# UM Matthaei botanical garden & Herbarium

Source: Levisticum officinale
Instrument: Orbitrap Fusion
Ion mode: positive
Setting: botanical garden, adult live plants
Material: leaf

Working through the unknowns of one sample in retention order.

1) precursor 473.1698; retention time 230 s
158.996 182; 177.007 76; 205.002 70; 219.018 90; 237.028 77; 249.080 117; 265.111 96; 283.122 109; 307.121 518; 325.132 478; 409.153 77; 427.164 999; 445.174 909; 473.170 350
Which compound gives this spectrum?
Likely metal adduct ion. Estimated probability 0.50.

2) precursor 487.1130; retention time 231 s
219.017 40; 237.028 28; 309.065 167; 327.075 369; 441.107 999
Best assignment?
Likely metal adduct ion. Estimated probability 0.55.

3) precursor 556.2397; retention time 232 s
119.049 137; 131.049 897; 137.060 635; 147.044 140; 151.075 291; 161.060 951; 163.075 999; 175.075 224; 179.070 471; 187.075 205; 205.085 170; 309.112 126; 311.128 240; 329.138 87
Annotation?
[M+NH4]+ of C26H34O12; a weak lead is COc1cc(C(OC2OC(CO)C(O)C(O)C2O)C(CO)Oc2ccc(C=CCO)cc2OC)ccc1O or something close to it. Estimated probability 0.53.
Candidates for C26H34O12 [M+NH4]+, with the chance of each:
Citrusin A, COc1cc(C=CCO)ccc1OC(CO)C(O)c1ccc(OC2OC(CO)C(O)C(O)C2O)c(OC)c1: 30%
COc1ccc(C(OC2OC(CO)C(O)C(O)C2O)C(CO)Oc2ccc(C=CCO)cc2OC)cc1O: 13%
COc1cc(C(OC2OC(CO)C(O)C(O)C2O)C(CO)Oc2ccc(C=CCO)cc2OC)ccc1O: 11%
COc1cc(C(O)C(CO)Oc2ccc(C=CCOC3OC(CO)C(O)C(O)C3O)cc2OC)ccc1O: 7%
COc1cc(C(O)C(COC2OC(CO)C(O)C(O)C2O)Oc2ccc(C=CCO)cc2OC)ccc1O: 7%
other: 32%
Peak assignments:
119.049 C8H7O+
131.049 C9H7O+
137.060 C8H9O2+
147.044 C9H7O2+
151.075 C9H11O2+
161.060 C10H9O2+
163.075 C10H11O2+
175.075 C11H11O2+
179.070 C10H11O3+
187.075 C12H11O2+
205.085 C12H13O3+
329.138 C19H21O5+

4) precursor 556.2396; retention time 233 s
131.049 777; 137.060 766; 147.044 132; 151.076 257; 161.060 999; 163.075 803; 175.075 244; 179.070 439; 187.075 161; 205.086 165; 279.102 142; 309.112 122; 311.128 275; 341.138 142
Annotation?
[M+NH4]+ of C26H34O12; a weak lead is COc1cc(C(OC2OC(CO)C(O)C(O)C2O)C(CO)Oc2ccc(C=CCO)cc2OC)ccc1O or something close to it. Estimated probability 0.53.
Candidates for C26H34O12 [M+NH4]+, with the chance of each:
Citrusin A, COc1cc(C=CCO)ccc1OC(CO)C(O)c1ccc(OC2OC(CO)C(O)C(O)C2O)c(OC)c1: 30%
COc1ccc(C(OC2OC(CO)C(O)C(O)C2O)C(CO)Oc2ccc(C=CCO)cc2OC)cc1O: 13%
COc1cc(C(OC2OC(CO)C(O)C(O)C2O)C(CO)Oc2ccc(C=CCO)cc2OC)ccc1O: 11%
COc1cc(C(O)C(CO)Oc2ccc(C=CCOC3OC(CO)C(O)C(O)C3O)cc2OC)ccc1O: 7%
COc1cc(C(O)C(COC2OC(CO)C(O)C(O)C2O)Oc2ccc(C=CCO)cc2OC)ccc1O: 7%
other: 32%
Peak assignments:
131.049 C9H7O+
137.060 C8H9O2+
147.044 C9H7O2+
151.076 C9H11O2+
161.060 C10H9O2+
163.075 C10H11O2+
175.075 C11H11O2+
179.070 C10H11O3+
187.075 C12H11O2+
205.086 C12H13O3+
279.102 C18H15O3+

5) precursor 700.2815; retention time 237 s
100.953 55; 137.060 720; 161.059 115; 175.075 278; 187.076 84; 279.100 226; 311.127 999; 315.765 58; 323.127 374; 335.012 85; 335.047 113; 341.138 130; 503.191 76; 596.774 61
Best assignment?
[M+NH4]+ of C32H42O16; a weak lead is COc1cc(C2Oc3c(OC)cc(C=CCOC4OC(CO)C(O)C(O)C4O)cc3C2CO)ccc1OC1OC(CO)C(O)C(O)C1O or something close to it. Likely class: 2-arylbenzofuran flavonoids. Estimated probability 0.53.
Peak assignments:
137.060 C8H9O2+
161.059 C10H9O2+
175.075 C11H11O2+
187.076 C12H11O2+
311.127 C19H19O4+
323.127 C20H19O4+
335.047 C8H15O14+
341.138 C20H21O5+
503.191 C26H31O10+

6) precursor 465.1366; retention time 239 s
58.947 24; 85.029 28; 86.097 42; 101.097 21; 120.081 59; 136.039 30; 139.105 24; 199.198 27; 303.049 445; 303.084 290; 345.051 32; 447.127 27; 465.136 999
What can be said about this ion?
Mass differences fit C6H10O5 to 303.084. By mass alone: 120.081 C8H10N+, 86.097 C5H12N+, 85.029 C4H5O2+.

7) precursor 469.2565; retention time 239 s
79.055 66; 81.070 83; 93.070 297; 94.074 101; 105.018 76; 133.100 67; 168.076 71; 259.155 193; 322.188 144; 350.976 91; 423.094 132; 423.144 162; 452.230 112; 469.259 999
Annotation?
[M+H]+ of C24H32N6O4; a weak lead is Arg-Phe-Phe, NC(N)=NCCCC(N)C(=O)NC(Cc1ccccc1)C(=O)NC(Cc1ccccc1)C(=O)O or something close to it. Likely class: Polypeptides. This scan alone may not settle the call. Estimated probability 0.52.
Candidates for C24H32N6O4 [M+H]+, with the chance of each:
Arg-Phe-Phe, NC(N)=NCCCC(N)C(=O)NC(Cc1ccccc1)C(=O)NC(Cc1ccccc1)C(=O)O: 35%
Phe-Arg-Phe, NC(N)=NCCCC(NC(=O)C(N)Cc1ccccc1)C(=O)NC(Cc1ccccc1)C(=O)O: 4%
other: 61%
Peak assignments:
79.055 C6H7+
81.070 C6H9+
93.070 C7H9+
105.018 C3H5O4+
168.076 C7H10N3O2+
259.155 C14H19N4O+
322.188 C15H24N5O3+
452.230 C24H30N5O4+
469.259 C24H33N6O4+ (precursor)

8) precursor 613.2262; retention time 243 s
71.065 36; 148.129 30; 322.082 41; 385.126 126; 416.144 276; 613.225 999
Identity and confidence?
C30H38NaO12+; most likely C30H38O12 as [M+Na]+. No structure assigned. This scan alone may not settle the call. Estimated probability 0.75.
Peak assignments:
322.082 C17H15NaO5+•
385.126 C19H22NaO7+
416.144 C20H25NaO8+•
613.225 C30H38NaO12+ (precursor)

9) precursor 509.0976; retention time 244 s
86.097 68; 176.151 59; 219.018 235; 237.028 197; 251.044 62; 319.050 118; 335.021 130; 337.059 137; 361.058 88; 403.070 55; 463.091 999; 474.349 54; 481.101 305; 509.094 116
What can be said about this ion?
Candidate ion formulas, none certain: C20H21N4O10S+, score 0.28. By mass alone: 86.097 C5H12N+.

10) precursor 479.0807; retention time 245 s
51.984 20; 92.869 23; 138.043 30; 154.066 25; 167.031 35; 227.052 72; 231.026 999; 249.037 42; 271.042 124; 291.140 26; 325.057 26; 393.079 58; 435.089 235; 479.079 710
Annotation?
C19H20NaO13+; most likely C19H20O13 as [M+Na]+. No structure assigned. Estimated probability 0.78.
Peak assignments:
231.026 C10H8NaO5+
249.037 C10H10NaO6+
271.042 C9H12NaO8+
393.079 C16H18NaO10+
479.079 C19H20NaO13+ (precursor)

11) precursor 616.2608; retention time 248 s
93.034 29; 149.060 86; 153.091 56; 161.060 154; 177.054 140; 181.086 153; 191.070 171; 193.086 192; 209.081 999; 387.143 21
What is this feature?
[M+NH4]+ of C28H38O14; a weak lead is COc1cc(C=CCO)cc(OC)c1OC(CO)C(O)c1cc(OC)c(OC2OC(CO)C(O)C(O)C2O)c(OC)c1 or something close to it. Likely class: Lignan glycosides. Estimated probability 0.52.
Candidates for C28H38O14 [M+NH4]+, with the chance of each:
COc1cc(C=CCO)cc(OC)c1OC(CO)C(O)c1cc(OC)c(OC2OC(CO)C(O)C(O)C2O)c(OC)c1: 11%
COc1cc(C(O)C(COC2OC(CO)C(O)C(O)C2O)Oc2c(OC)cc(C=CCO)cc2OC)cc(OC)c1O: 9%
COc1cc(C(O)C(CO)Oc2c(OC)cc(C=CCOC3OC(CO)C(O)C(O)C3O)cc2OC)cc(OC)c1O: 4%
COc1cc(C(O)C(COC2C(O)OC(CO)C(O)C2O)Oc2c(OC)cc(C=CCO)cc2OC)cc(OC)c1O: 3%
other: 73%
Peak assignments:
149.060 C9H9O2+
153.091 C9H13O2+
161.060 C10H9O2+
177.054 C10H9O3+
181.086 C10H13O3+
191.070 C11H11O3+
193.086 C11H13O3+
209.081 C11H13O4+

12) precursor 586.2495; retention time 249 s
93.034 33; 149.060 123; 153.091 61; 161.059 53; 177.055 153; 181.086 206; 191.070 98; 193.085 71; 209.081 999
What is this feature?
[M+NH4]+ of C27H36O13; a weak lead is Citrusin B, COc1cc(C(O)C(CO)Oc2c(OC)cc(C=CCO)cc2OC)ccc1OC1OC(CO)C(O)C(O)C1O or something close to it. Estimated probability 0.52.
Candidates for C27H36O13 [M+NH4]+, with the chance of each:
Citrusin B, COc1cc(C(O)C(CO)Oc2c(OC)cc(C=CCO)cc2OC)ccc1OC1OC(CO)C(O)C(O)C1O: 30%
Guaiacylglycerol beta-sinapyl ether 7-O-glucoside, COc1cc(C(OC2OC(CO)C(O)C(O)C2O)C(CO)Oc2c(OC)cc(C=CCO)cc2OC)ccc1O: 11%
COc1cc(C(O)C(CO)Oc2c(OC)cc(C=CCOC3OC(CO)C(O)C(O)C3O)cc2OC)ccc1O: 3%
other: 56%
Peak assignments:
149.060 C9H9O2+
153.091 C9H13O2+
161.059 C10H9O2+
177.055 C10H9O3+
181.086 C10H13O3+
191.070 C11H11O3+
193.085 C11H13O3+
209.081 C11H13O4+

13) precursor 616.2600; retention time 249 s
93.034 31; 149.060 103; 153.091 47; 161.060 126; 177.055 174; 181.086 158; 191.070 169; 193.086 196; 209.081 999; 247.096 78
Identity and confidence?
[M+NH4]+ of C28H38O14; a weak lead is COc1cc(C=CCO)cc(OC)c1OC(CO)C(O)c1cc(OC)c(OC2OC(CO)C(O)C(O)C2O)c(OC)c1 or something close to it. Likely class: Lignan glycosides. Estimated probability 0.52.
Candidates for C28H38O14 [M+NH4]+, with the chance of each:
COc1cc(C=CCO)cc(OC)c1OC(CO)C(O)c1cc(OC)c(OC2OC(CO)C(O)C(O)C2O)c(OC)c1: 11%
COc1cc(C(O)C(COC2OC(CO)C(O)C(O)C2O)Oc2c(OC)cc(C=CCO)cc2OC)cc(OC)c1O: 9%
COc1cc(C(O)C(CO)Oc2c(OC)cc(C=CCOC3OC(CO)C(O)C(O)C3O)cc2OC)cc(OC)c1O: 4%
COc1cc(C(O)C(COC2C(O)OC(CO)C(O)C2O)Oc2c(OC)cc(C=CCO)cc2OC)cc(OC)c1O: 3%
other: 73%
Peak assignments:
149.060 C9H9O2+
153.091 C9H13O2+
161.060 C10H9O2+
177.055 C10H9O3+
181.086 C10H13O3+
191.070 C11H11O3+
193.086 C11H13O3+
209.081 C11H13O4+
247.096 C14H15O4+

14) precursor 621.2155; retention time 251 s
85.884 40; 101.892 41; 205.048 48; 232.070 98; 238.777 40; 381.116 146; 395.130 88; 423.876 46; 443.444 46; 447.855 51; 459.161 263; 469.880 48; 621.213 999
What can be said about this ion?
C28H38NaO14+; most likely C28H38O14 as [M+Na]+. No structure assigned.

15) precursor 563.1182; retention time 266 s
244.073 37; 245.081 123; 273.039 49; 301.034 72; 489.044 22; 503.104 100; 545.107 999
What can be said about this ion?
C29H23O12+; most likely C29H22O12 as [M+H]+. No structure assigned. Estimated probability 0.89.
Peak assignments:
245.081 C14H13O4+
273.039 C14H9O6+
301.034 C15H9O7+
545.107 C29H21O11+

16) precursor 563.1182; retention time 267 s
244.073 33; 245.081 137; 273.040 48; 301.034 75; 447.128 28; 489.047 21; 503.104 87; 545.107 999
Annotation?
C29H23O12+; most likely C29H22O12 as [M+H]+. No structure assigned. Estimated probability 0.89.
Peak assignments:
245.081 C14H13O4+
273.040 C14H9O6+
301.034 C15H9O7+
545.107 C29H21O11+

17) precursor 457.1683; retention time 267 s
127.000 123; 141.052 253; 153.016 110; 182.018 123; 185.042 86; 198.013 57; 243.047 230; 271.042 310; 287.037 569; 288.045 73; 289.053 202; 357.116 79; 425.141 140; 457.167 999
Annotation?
C19H30NaO11+; most likely C19H30O11 as [M+Na]+. No structure assigned. Estimated probability 0.88.
Peak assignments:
127.000 C3H4NaO4+
141.052 C5H10NaO3+
153.016 C5H6NaO4+
185.042 C6H10NaO5+
243.047 C8H12NaO7+
271.042 C9H12NaO8+
287.037 C9H12NaO9+
289.053 C9H14NaO9+
357.116 C14H22NaO9+
425.141 C18H26NaO10+
457.167 C19H30NaO11+ (precursor)

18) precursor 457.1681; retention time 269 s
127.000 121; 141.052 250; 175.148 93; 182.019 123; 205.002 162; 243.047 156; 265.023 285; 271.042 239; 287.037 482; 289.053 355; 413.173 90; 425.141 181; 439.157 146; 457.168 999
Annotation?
Mass differences fit H2O to 439.157, CH4O to 425.141.

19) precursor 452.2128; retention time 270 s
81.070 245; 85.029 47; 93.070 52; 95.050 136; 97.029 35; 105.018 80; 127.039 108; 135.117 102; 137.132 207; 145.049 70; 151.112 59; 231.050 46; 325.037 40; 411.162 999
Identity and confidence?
C19H34NO11+; most likely C19H30O11 as [M+NH4]+. No structure assigned. Much of the strong signal is not assigned to this ion.

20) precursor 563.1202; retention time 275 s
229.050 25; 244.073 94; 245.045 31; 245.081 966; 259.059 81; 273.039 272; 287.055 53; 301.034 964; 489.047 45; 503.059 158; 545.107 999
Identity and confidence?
C29H23O12+; most likely C29H22O12 as [M+H]+. No structure assigned. Estimated probability 0.84.
Peak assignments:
245.081 C14H13O4+
273.039 C14H9O6+
287.055 C15H11O6+
301.034 C15H9O7+
489.047 C25H13O11+
545.107 C29H21O11+

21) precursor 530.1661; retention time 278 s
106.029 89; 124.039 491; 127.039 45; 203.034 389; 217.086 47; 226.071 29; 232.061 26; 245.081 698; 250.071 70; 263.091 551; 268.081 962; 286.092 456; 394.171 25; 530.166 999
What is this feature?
Candidate ion formulas, none certain: C26H28NO11+, score 0.85. Assuming C26H28NO11+: assigned ions: 286.092 C12H16NO7+, 268.081 C12H14NO6+, 263.091 C14H15O5+, 250.071 C12H12NO5+, 245.081 C14H13O4+, 217.086 C13H13O3+, 203.034 C11H7O4+, 127.039 C6H7O3+.

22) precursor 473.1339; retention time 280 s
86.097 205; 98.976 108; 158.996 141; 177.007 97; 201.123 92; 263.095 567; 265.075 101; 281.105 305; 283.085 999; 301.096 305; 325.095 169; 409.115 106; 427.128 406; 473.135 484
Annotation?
Candidate ion formulas, none certain: C18H25N4O9S+, score 0.08. By mass alone: 86.097 C5H12N+. Possible markers: 86.097 (leucine or isoleucine immonium).

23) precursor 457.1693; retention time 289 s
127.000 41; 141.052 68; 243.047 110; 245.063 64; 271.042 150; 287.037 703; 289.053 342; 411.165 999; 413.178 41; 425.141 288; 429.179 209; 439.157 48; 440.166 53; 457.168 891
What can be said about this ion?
C19H30NaO11+; most likely C19H30O11 as [M+Na]+. No structure assigned. Estimated probability 0.90.
Peak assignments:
127.000 C3H4NaO4+
141.052 C5H10NaO3+
243.047 C8H12NaO7+
245.063 C8H14NaO7+
271.042 C9H12NaO8+
287.037 C9H12NaO9+
289.053 C9H14NaO9+
413.178 C18H30NaO9+
425.141 C18H26NaO10+
439.157 C19H28NaO10+
457.168 C19H30NaO11+ (precursor)

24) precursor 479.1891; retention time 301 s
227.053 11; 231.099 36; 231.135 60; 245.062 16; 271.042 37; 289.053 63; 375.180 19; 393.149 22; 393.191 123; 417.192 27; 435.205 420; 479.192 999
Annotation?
C22H32NaO10+; most likely C22H32O10 as [M+Na]+. No structure assigned.

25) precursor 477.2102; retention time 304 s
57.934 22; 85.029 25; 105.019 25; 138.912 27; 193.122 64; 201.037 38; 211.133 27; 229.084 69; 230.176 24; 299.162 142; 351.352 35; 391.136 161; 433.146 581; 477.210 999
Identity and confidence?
Best ion formula, uncertain: C23H34NaO9+. This scan alone may not settle the call. Estimated probability 0.69.
Peak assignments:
85.029 C4H5O2+
105.019 C3H5O4+
193.122 C12H17O2+
201.037 C6H10NaO6+
211.133 C12H19O3+
229.084 C12H14NaO3+
299.162 C17H24NaO3+
391.136 C18H24NaO8+
433.146 C20H26NaO9+
477.210 C23H34NaO9+ (precursor)

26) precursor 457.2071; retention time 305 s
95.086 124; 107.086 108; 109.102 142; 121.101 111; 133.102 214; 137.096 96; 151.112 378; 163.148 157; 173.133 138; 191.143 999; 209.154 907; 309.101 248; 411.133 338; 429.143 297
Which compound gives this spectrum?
C22H33O10+; most likely C22H32O10 as [M+H]+. No structure assigned. Estimated probability 0.88.
Candidates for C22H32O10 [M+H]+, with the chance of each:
CC1=CC(=O)CC(C)(C)C1C=CC(C)OC1OC(COC(=O)CC(=O)O)C(O)C(O)C1O (in silico): 14%
other: 86%
Peak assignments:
95.086 C7H11+
107.086 C8H11+
109.102 C8H13+
121.101 C9H13+
133.102 C10H13+
137.096 C9H13O+
151.112 C10H15O+
163.148 C12H19+
173.133 C13H17+
191.143 C13H19O+
209.154 C13H21O2+

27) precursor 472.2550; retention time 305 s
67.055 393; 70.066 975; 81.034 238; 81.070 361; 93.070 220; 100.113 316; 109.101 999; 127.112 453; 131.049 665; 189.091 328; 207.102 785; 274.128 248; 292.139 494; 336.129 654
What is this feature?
Candidate ion formulas, none certain: C23H38NO9+, score 0.54. Assuming C23H38NO9+: assigned ions: 336.129 C13H22NO9+, 292.139 C12H22NO7+, 274.128 C12H20NO6+, 207.102 C12H15O3+, 189.091 C12H13O2+, 131.049 C9H7O+, 127.112 C8H15O+, 109.101 C8H13+, 93.070 C7H9+, 81.070 C6H9+, 81.034 C5H5O+, 67.055 C5H7+.

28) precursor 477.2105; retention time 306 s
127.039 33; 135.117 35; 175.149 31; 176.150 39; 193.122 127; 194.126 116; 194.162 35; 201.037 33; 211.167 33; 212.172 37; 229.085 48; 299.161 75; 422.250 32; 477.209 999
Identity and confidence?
By mass alone: 135.117 C10H15+, 127.039 C6H7O3+.

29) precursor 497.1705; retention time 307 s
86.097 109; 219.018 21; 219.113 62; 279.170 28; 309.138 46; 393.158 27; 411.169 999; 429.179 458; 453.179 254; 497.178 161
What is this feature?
Candidate ion formulas, none certain: C21H29N4O8S+, score 0.09. By mass alone: 86.097 C5H12N+.
